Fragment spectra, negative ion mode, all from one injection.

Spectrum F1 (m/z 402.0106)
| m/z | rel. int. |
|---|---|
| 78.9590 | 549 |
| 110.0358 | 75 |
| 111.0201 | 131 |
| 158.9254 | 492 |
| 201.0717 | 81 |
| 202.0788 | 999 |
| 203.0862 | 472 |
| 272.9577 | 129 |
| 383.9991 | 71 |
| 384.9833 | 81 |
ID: Composition C9H14N3O11P2-; not identified further. Some main peaks are unassigned, so the spectrum may be mixed. tR 6.1 min. CE 30.

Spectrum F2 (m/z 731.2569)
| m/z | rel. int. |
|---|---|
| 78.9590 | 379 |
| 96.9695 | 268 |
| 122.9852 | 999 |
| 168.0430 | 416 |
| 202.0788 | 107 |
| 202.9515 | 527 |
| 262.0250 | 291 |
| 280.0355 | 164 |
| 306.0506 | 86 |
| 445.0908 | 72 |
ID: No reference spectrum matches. Formula candidates: C28H49N2O16P2- (98% of fragment height). tR 6.1 min. CE 30.

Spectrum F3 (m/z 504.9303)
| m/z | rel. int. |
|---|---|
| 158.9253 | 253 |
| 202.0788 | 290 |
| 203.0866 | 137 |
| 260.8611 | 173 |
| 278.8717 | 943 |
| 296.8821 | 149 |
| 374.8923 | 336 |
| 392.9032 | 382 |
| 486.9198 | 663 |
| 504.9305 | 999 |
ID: Likely inorganic or metal-containing ion. Confidence 0.80. tR 6.2 min. CE 30.

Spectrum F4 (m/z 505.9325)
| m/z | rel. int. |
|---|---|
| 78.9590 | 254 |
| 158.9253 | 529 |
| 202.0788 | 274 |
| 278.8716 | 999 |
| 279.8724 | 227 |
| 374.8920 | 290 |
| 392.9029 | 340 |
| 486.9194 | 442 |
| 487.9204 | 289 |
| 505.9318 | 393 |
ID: Likely inorganic or metal-containing ion. Confidence 0.80. The spectrum may be mixed. tR 6.2 min. CE 30.

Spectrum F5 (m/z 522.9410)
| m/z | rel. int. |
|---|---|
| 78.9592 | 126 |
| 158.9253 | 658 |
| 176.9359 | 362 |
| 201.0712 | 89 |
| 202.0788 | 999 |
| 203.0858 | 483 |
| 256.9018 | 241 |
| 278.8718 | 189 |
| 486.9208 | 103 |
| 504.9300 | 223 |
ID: Likely inorganic or metal-containing ion. Confidence 0.80. tR 6.2 min. CE 30.

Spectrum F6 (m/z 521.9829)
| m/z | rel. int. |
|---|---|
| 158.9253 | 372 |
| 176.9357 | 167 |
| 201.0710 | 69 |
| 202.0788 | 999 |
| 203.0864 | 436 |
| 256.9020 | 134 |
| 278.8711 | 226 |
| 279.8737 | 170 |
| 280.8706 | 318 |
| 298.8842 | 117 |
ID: Composition C10H15N5O14P3-; not identified further. The spectrum may be mixed. tR 6.4 min. CE 30.

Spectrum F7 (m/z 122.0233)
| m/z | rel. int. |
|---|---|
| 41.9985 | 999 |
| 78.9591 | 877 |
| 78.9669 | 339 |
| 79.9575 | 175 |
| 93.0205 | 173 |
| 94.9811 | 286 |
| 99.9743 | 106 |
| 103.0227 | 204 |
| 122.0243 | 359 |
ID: Tentative composition C6H4NO2-. tR 6.4 min. CE 30.

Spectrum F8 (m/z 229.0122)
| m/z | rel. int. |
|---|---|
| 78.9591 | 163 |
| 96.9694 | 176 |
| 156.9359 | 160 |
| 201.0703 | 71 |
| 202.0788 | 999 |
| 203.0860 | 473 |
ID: Composition C5H10O8P-; not identified further. Some main peaks are unassigned, so the spectrum may be mixed. The spectrum may be mixed. tR 6.4 min. CE 30.

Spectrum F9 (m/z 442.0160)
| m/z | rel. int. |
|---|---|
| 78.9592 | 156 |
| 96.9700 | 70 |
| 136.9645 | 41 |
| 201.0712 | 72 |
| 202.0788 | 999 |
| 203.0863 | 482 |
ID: Probably not a sample metabolite as such: copper adduct ion, CuC14H19O12-. Confidence 0.54. tR 6.6 min. CE 30.

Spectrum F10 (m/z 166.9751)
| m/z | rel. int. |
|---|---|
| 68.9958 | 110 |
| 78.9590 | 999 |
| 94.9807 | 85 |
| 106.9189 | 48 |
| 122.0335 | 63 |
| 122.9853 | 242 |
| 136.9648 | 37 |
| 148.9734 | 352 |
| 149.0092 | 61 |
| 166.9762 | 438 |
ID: Ion C3H4O6P-, likely [M-H]- of C3H5O6P; structure open. Confidence 0.86. The spectrum may be mixed. tR 6.6 min. CE 30.
Possible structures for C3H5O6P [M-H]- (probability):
- 10% Phosphoenolpyruvate, C=C(OP(=O)(O)O)C(=O)O
- 5% O=C1OP(=O)(O)OCC1O (in silico)
- 4% O=P12OC(CO)C(O)(O1)O2
- 81% not listed
Peak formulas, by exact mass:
- 78.9590 = O3P- (C3H4O3 lost)
- 122.9853 = C2H4O4P- (CO2 lost)
- 166.9762 = C3H4O6P- precursor

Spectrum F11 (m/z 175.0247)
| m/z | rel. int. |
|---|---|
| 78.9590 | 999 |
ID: Tentative composition C6H7O6-. Some main peaks are unassigned, so the spectrum may be mixed. tR 6.6 min. CE 30.

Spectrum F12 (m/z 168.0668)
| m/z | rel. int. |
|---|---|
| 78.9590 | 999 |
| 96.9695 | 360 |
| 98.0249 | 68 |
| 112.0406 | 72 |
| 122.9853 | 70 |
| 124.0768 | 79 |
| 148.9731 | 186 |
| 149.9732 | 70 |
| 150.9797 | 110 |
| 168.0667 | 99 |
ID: Likely inorganic or metal-containing ion. This scan alone may not settle the call. Confidence 0.78. tR 6.6 min. CE 30.

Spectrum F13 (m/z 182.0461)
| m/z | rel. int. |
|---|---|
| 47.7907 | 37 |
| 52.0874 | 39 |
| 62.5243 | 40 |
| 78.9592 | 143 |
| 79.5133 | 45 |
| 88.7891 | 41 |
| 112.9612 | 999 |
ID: Tentative composition C8H8NO4-. Another ion of the same compound would help confirm this. Some main peaks are unassigned, so the spectrum may be mixed. tR 6.6 min. CE 30.

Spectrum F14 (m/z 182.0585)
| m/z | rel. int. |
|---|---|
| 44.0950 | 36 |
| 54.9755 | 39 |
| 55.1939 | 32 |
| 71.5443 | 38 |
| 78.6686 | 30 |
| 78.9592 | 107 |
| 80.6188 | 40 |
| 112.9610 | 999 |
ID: Composition C5H13NO4P-; not identified further. This scan alone may not settle the call. Some main peaks are unassigned, so the spectrum may be mixed. The spectrum may be mixed. tR 6.7 min. CE 30.

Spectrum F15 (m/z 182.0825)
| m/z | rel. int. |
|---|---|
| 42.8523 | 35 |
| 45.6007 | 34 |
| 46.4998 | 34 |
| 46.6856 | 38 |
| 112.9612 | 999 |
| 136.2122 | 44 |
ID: Tentative composition C9H12NO3-. Another ion of the same compound would help confirm this. Some main peaks are unassigned, so the spectrum may be mixed. The spectrum may be mixed. tR 7.1 min. CE 30.

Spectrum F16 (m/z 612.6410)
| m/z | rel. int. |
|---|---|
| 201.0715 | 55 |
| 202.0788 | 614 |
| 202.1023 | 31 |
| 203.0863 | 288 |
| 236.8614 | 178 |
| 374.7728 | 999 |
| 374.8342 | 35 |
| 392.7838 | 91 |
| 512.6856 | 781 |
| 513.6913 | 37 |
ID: Likely inorganic or metal-containing ion. Confidence 0.80. tR 7.2 min. CE 30.

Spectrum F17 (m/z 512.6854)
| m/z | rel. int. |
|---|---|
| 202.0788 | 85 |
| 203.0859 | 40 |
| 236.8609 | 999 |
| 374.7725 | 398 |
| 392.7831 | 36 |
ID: Likely inorganic or metal-containing ion. Confidence 0.80. tR 7.3 min. CE 30.

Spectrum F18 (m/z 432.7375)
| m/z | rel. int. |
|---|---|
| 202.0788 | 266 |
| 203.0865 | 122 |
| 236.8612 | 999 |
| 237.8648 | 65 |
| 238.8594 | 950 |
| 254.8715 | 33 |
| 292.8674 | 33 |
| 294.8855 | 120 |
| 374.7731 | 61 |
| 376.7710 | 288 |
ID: Likely inorganic or metal-containing ion. Confidence 0.80. tR 7.3 min. CE 30.

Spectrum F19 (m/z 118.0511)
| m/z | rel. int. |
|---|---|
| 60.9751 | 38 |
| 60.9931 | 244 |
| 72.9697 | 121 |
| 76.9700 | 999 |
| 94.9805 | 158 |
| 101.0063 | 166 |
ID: Ion C4H8NO3-, likely [M-H]- of C4H9NO3; structure open. Some main peaks are unassigned, so the spectrum may be mixed. tR 7.4 min. CE 30.

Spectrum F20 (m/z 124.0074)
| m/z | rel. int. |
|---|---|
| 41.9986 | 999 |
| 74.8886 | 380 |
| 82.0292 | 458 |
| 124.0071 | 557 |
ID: Tentative composition C2H6NO3S-. Confidence 0.64. tR 7.4 min. CE 30.
Possible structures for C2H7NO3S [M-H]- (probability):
- 37% Taurine, NCCS(=O)(=O)O
- 63% not listed
Peak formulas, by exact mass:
- 41.9986 = CNO- (CH6O2S lost)
- 124.0071 = C2H6NO3S- precursor

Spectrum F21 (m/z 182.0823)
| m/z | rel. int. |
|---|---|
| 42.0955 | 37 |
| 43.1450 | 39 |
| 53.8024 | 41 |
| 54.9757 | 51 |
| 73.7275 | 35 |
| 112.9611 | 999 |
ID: Tentative composition C9H12NO3-. Another ion of the same compound would help confirm this. Some main peaks are unassigned, so the spectrum may be mixed. tR 7.4 min. CE 30.

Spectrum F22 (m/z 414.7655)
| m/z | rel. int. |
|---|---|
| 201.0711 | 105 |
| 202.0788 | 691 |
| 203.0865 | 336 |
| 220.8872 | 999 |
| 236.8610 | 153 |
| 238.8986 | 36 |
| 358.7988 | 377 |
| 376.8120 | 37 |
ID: Likely inorganic or metal-containing ion. Confidence 0.80. tR 7.5 min. CE 30.

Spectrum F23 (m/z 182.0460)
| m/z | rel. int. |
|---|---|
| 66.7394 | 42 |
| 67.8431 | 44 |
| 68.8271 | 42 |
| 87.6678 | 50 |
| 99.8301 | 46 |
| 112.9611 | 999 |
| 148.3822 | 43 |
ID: Composition C8H8NO4-; not identified further. Another ion of the same compound would help confirm this. Some main peaks are unassigned, so the spectrum may be mixed. tR 7.5 min. CE 30.

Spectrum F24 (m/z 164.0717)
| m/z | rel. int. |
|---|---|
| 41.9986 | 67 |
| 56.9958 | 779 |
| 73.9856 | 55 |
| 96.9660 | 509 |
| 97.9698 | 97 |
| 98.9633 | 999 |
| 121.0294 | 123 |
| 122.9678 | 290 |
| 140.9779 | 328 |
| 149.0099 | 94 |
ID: Tentative composition C9H10NO2-. tR 7.5 min. CE 30.

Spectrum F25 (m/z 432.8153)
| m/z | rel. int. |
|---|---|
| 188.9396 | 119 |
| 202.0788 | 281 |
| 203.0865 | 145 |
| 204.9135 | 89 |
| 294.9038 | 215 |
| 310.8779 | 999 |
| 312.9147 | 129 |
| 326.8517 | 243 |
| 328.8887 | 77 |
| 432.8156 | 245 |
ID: Likely inorganic or metal-containing ion. Confidence 0.80. tR 7.5 min. CE 30.

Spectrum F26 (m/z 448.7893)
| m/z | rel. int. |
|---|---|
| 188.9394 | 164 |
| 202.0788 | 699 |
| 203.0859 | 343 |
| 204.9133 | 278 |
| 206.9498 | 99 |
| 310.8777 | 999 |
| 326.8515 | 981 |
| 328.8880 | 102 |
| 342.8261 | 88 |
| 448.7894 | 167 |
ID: Likely inorganic or metal-containing ion. Confidence 0.80. tR 7.5 min. CE 30.

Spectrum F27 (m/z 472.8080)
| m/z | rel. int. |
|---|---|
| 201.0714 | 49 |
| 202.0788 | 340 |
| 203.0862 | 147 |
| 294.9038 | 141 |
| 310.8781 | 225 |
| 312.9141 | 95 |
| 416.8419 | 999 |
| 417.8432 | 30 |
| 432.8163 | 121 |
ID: Likely inorganic or metal-containing ion. Confidence 0.80. tR 7.5 min. CE 30.

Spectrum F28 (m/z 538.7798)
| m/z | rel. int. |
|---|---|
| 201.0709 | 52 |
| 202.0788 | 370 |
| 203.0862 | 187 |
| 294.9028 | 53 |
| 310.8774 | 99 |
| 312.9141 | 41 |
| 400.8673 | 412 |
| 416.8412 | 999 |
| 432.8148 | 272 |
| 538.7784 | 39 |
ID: Likely inorganic or metal-containing ion. Confidence 0.80. tR 7.6 min. CE 30.

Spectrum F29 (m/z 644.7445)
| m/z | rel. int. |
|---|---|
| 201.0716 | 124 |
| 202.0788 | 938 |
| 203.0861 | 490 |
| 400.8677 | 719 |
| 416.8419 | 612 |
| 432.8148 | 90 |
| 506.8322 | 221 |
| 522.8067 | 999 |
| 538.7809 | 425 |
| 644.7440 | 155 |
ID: Likely inorganic or metal-containing ion. Confidence 0.80. tR 7.6 min. CE 30.

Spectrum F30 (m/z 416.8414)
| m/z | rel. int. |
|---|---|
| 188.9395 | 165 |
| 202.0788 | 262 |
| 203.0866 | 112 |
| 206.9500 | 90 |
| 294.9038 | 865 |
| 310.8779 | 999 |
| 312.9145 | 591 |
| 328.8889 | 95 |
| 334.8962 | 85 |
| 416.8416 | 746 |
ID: Likely inorganic or metal-containing ion. Confidence 0.80. tR 7.6 min. CE 30.

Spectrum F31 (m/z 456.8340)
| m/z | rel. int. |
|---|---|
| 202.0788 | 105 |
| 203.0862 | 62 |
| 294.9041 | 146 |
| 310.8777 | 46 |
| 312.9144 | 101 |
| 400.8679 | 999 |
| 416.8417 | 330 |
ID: Likely inorganic or metal-containing ion. Confidence 0.80. tR 7.6 min. CE 30.

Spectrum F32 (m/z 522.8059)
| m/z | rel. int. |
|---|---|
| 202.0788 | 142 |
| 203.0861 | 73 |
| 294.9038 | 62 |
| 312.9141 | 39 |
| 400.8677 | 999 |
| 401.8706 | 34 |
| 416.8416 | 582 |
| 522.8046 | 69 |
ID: Likely inorganic or metal-containing ion. Confidence 0.80. tR 7.7 min. CE 30.

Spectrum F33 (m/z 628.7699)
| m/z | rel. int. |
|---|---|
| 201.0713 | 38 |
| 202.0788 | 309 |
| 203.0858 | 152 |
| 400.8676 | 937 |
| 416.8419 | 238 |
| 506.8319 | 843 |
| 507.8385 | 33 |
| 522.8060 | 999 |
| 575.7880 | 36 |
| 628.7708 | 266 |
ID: Likely inorganic or metal-containing ion. Confidence 0.80. tR 7.7 min. CE 30.

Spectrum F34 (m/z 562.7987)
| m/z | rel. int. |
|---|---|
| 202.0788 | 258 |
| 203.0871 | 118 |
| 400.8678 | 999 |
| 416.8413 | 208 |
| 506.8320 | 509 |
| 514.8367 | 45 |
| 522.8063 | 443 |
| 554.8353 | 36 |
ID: Likely inorganic or metal-containing ion. Confidence 0.80. tR 7.7 min. CE 30.

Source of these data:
Instrument: Thermo Orbitrap Exploris 120
Run type: pooled QC
Sample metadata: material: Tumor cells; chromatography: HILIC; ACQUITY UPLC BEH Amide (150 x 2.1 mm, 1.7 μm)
Data set: Comparative Untargeted Metabolomics of TIGAR-Knockout and Control HT29 CL.16E Cells
